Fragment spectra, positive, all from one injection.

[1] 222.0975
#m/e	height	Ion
84.0450	162	C4H6NO+
88.0399	111	C3H6NO2+
96.0449	96	C5H6NO+
97.0289	64	C5H5O2+
98.0605	136	C5H8NO+
98.9759	266
109.0289	37
116.9863	163
122.0605	30
126.0552	536	C6H8NO2+
127.0393	44	C6H7O3+
128.0708	158	C6H10NO2+
133.0320	116
134.9967	103
138.0551	999	C7H8NO2+
140.0018	62
140.0703	39
144.0656	465	C6H10NO3+
145.0496	32
158.0126	77
158.0811	60	C7H12NO3+
162.0581	58
168.0656	215	C8H10NO3+
176.0742	188
176.0916	52	C7H14NO4+
186.0762	388	C8H12NO4+
204.0868	264	C8H14NO5+
ID: Likely N-acetylglucosamine, CC(=O)NC1C(O)OC(CO)C(O)C1O or a close isomer (C8H15NO6, [M+H]+). Retention time: 1.0 min.

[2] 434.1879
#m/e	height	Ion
75.0449	28	C3H7O2+
84.0815	35	C5H10N+
85.0289	57	C4H5O2+
93.0552	58	C3H9O3+
97.0287	31	C5H5O2+
107.9941	22	C2H6NS2+
112.0393	32	C5H6NO2+
112.1123	41	C7H14N+
116.0705	21	C5H10NO2+
127.0869	80	C6H11N2O+
145.0496	55	C6H9O4+
151.0871	26	C8H11N2O+
153.1020	16	C8H13N2O+
169.0973	225	C8H13N2O2+
183.1126	17	C9H15N2O2+
198.1590	19
201.0688	133	C8H13N2O2S+
235.0560	24
240.1699	19	C12H22N3O2+
254.1291	20
257.1970	43	C12H25N4O2+
272.1425	32	C12H22N3O2S+
289.1688	21	C12H25N4O2S+
306.1306	30	C12H24N3O2S2+
323.1556	107	C15H23N4O2S+
347.1571	21	C14H27N4O2S2+
374.1717	32
392.1790	40	C15H30N5O3S2+
416.1778	58	C17H30N5O3S2+
417.1628	22	C17H29N4O4S2+
434.1887	999	precursor
ID: Likely formula C17H31N5O4S2 ([M+H]+, ion C17H32N5O4S2+). This scan alone may not settle the call. Retention time: 1.0 min.

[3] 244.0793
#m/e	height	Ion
84.0812	71	C5H10N+
86.0971	51	C5H12N+
100.0761	198	C5H10NO+
101.0090	30
101.0603	122	C5H9O2+
102.0921	28	C5H12NO+
112.0510	256
112.0761	46	C6H10NO+
114.0916	188	C6H12NO+
116.0708	72	C5H10NO2+
119.0194	66
127.0506	95
128.0538	73
128.0827	38
130.0868	70	C6H12NO2+
134.0605	125	C8H8NO+
142.0352	31	C2H8NO6+
144.0481	209
146.0922	117
148.0759	33
152.0709	516	C8H10NO2+
161.0295	135
166.0494	65	C8H8NO3+
180.0659	36
181.0976	36
189.2373	32
196.0603	31
196.1100	32
203.0535	177	C6H12NaO6+
208.0611	36
208.0963	39
226.0695	186	C8H13NNaO5+
226.1202	95
227.0831	30
227.1022	54
244.0796	999	precursor
ID: Likely formula C8H15NO6 ([M+Na]+, ion C8H15NNaO6+). This scan alone may not settle the call. Retention time: 1.0 min.
Ranked candidates for C8H15NO6 [M+Na]+: 16% N-Acetyl-D-Mannosamine, CC(=O)NC(C=O)C(O)C(O)C(O)CO; 9% N-acetylglucosamine, CC(=O)NC1C(O)OC(CO)C(O)C1O; 75% other

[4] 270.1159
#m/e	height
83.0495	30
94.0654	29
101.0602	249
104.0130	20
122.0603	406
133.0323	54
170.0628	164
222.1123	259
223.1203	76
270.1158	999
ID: Losses from the precursor: CH4S to 222.1123. Ranked ion formulas (unconfirmed): C13H20NO3S+ (score 0.89, explains 100%). If right, neutral C13H19NO3S, [M+H]+. Under C13H20NO3S+: fragments: 222.1123 C12H16NO3+, 170.0628 C8H12NOS+, 133.0323 C5H9O2S+, 122.0603 C7H8NO+, 101.0602 C5H9O2+, 94.0654 C6H8N+, 83.0495 C5H7O+. Retention time: 2.2 min.

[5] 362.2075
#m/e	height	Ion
100.0761	122	C5H10NO+
116.0709	655	C5H10NO2+
120.0810	856	C8H10N+
131.0493	74	C9H7O+
201.1387	99	C13H17N2+
202.1226	74	C13H16NO+
230.1176	323	C14H16NO2+
247.1441	999	C14H19N2O2+
263.1389	464	C14H19N2O3+
345.1805	76	C19H25N2O4+
362.2077	110	precursor
ID: [M+H]+ of C19H27N3O4; a weak lead is Val-Phe-Pro, CC(C)C(N)C(=O)NC(Cc1ccccc1)C(=O)N1CCCC1C(=O)O or something close to it. Retention time: 4.2 min.

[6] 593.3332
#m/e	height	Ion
285.1598	67	C17H21N2O2+
343.1653	425	C19H23N2O4+
344.1729	999	C19H24N2O4+•
468.2494	156	C26H34N3O5+
469.2572	72
593.3332	615	precursor
ID: Likely formula C33H44N4O6 ([M+H]+, ion C33H45N4O6+). Retention time: 5.6 min.
Ranked candidates for C33H44N4O6 [M+H]+: 16% CCC1=C(C)C(Cc2[nH]c(C=C3N=C(CC4NC(=O)C(C)C4CC)C(C)=C3CCC(=O)O)c(CCC(=O)O)c2C)NC1=O (in silico); 84% other

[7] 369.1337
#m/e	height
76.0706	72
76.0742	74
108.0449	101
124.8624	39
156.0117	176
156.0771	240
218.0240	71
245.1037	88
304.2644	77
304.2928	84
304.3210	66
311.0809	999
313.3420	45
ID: Low-mass fragments fit 108.0449 C6H6NO+. Retention time: 6.0 min.

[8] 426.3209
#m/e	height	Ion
81.0705	44	C6H9+
95.0860	45	C7H11+
105.0703	38
107.0860	34
109.1015	35
119.0857	32
121.1013	45	C9H13+
133.1011	46	C10H13+
135.1169	45	C10H15+
145.1012	64	C11H13+
147.1169	77	C11H15+
149.1323	39
159.1168	155	C12H15+
161.1324	91	C12H17+
173.1324	71	C13H17+
175.1480	33
185.1328	31
193.1221	32
195.1377	34
199.1483	43	C15H19+
207.1380	39
213.1636	53	C16H21+
227.1788	37
241.1948	39
319.2421	77
337.2523	267	C24H33O+
355.2630	999	C24H35O2+
373.2736	364	C24H37O3+
426.3213	61	precursor
ID: [M+NH4]+ of C24H40O5, probably Muricholic acid, CC(CCC(=O)O)C1CCC2C3C(O)C(O)C4CC(O)CCC4(C)C3CCC12C. Retention time: 6.7 min.
Ranked candidates for C24H40O5 [M+NH4]+: 73% Muricholic acid, CC(CCC(=O)O)C1CCC2C3C(O)C(O)C4CC(O)CCC4(C)C3CCC12C; 5% CC(CCC(=O)O)C1CCC2C3C(O)CC4CC(O)CCC4(C)C3C(O)CC12C; 22% other

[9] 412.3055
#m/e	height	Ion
147.1169	30
159.1167	54	C12H15+
171.1170	44	C13H15+
213.1279	64	C15H17O+
213.1638	65	C16H21+
231.1376	41
279.2104	32
281.2257	66	C21H29+
304.3174	33
305.2259	41
323.2366	113	C23H31O+
341.2474	999	C23H33O2+
359.2582	335	C23H35O3+
ID: Tentatively Norcholic acid, CC(CC(=O)O)C1CCC2C3C(O)CC4CC(O)CCC4(C)C3CC(O)C12C (C23H38O5, [M+NH4]+). Retention time: 6.7 min.
Ranked candidates for C23H38O5 [M+NH4]+: 53% Norcholic acid, CC(CC(=O)O)C1CCC2C3C(O)CC4CC(O)CCC4(C)C3CC(O)C12C; 8% CC(CCC(=O)O)C1CCC2C1C(O)CC1C2C(O)CC2CC(O)CCC21C; 5% CC(CCC(=O)O)C1CCC2C3C(O)CC4CC(O)CCC4C3CC(O)C12C; 4% Noravicholic acid, CC(CC(=O)O)C1C(O)CC2C3C(O)CC4CC(O)CCC4(C)C3CCC21C; 4% CC(CCC(=O)O)C1C(O)CC2C1CCC1C2C(O)CC2CC(O)CCC21C; 26% other

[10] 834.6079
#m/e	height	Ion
147.1173	33
159.1169	122	C12H15+
161.1332	36
173.1334	40
185.1336	31
313.2171	33
319.2422	47	C24H31+
337.2528	161	C24H33O+
355.2630	999	C24H35O2+
373.2737	751	C24H37O3+
391.2836	96	C24H39O4+
426.3206	125	C24H44NO5+
ID: Ion formula probably C48H84NO10+. Retention time: 6.7 min.

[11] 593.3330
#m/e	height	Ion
124.0759	83	C7H10NO+
180.1020	999	C10H14NO2+
303.1702	632	C17H23N2O3+
343.1644	76	C19H23N2O4+
344.1732	120	C19H24N2O4+•
468.2491	89	C26H34N3O5+
593.3300	50	precursor
ID: [M+H]+ of C33H44N4O6, probably Urobilinogen, CCC1=C(C)C(Cc2[nH]c(Cc3[nH]c(CC4NC(=O)C(C)=C4CC)c(C)c3CCC(=O)O)c(CCC(=O)O)c2C)NC1=O. Retention time: 7.2 min.
Ranked candidates for C33H44N4O6 [M+H]+: 70% Urobilinogen, CCC1=C(C)C(Cc2[nH]c(Cc3[nH]c(CC4NC(=O)C(C)=C4CC)c(C)c3CCC(=O)O)c(CCC(=O)O)c2C)NC1=O; 6% CCC1=C(C)C(Cc2[nH]c(Cc3[nH]c(CC4NC(=O)C(CC)=C4C)c(C)c3CCC(=O)O)c(CCC(=O)O)c2C)NC1=O; 24% other

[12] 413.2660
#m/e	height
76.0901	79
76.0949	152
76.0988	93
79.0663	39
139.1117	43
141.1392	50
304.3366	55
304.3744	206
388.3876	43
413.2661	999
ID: Composition C24H38NaO4+; not identified further. Another ion of the same compound would help confirm this. Retention time: 7.4 min.

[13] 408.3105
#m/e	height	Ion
107.0862	33
119.0855	30
145.1013	93	C11H13+
147.1167	40
159.1169	49	C12H15+
199.1479	37
213.1636	50	C16H21+
215.1789	32
241.1959	32
245.1535	46
261.1854	33
309.2574	247	C23H33+
313.2158	37
319.2425	46	C24H31+
337.2528	128	C24H33O+
355.2631	999	C24H35O2+
373.2738	525	C24H37O3+
391.2844	57	C24H39O4+
ID: [M+NH4]+ of C24H38O4; a weak lead is 7alpha-hydroxy-3-oxo-5beta-cholan-24-oate, CC(CCC(=O)O)C1CCC2C3C(O)CC4CC(=O)CCC4(C)C3CCC12C or something close to it. Retention time: 7.5 min.
Ranked candidates for C24H38O4 [M+NH4]+: 30% Apocholic acid, CC(CCC(=O)O)C1CCC2=C3CCC4CC(O)CCC4(C)C3CC(O)C21C; 12% 7alpha-hydroxy-3-oxo-5beta-cholan-24-oate, CC(CCC(=O)O)C1CCC2C3C(O)CC4CC(=O)CCC4(C)C3CCC12C; 58% other

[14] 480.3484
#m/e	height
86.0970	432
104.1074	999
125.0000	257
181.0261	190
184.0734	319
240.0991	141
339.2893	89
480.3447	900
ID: Low-mass fragments fit 104.1074 C5H14NO+, 86.0970 C5H12N+. Retention time: 7.8 min.

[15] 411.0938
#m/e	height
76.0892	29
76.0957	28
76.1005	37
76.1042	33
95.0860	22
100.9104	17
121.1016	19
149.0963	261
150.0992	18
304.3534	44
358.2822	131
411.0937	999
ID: Low-mass fragments fit 149.0963 C10H13O+, 121.1016 C9H13+, 95.0860 C7H11+. Retention time: 8.0 min.

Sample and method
Organism or sample type: Mus musculus
Mass spectrometer: Q Exactive
Study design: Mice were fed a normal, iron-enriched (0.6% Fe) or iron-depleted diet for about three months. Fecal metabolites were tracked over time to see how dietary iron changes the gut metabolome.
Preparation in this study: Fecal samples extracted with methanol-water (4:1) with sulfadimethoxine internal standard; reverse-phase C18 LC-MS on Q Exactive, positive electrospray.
Run details: extract: methanol-water (4:1); material: feces; health: healthy; time: day 33; method: C18 reverse phase, positive ESI, Q Exactive; treatment: normal chow diet (control)
Project: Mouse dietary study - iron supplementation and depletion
Keywords: Dietary study, iron, metals
MassIVE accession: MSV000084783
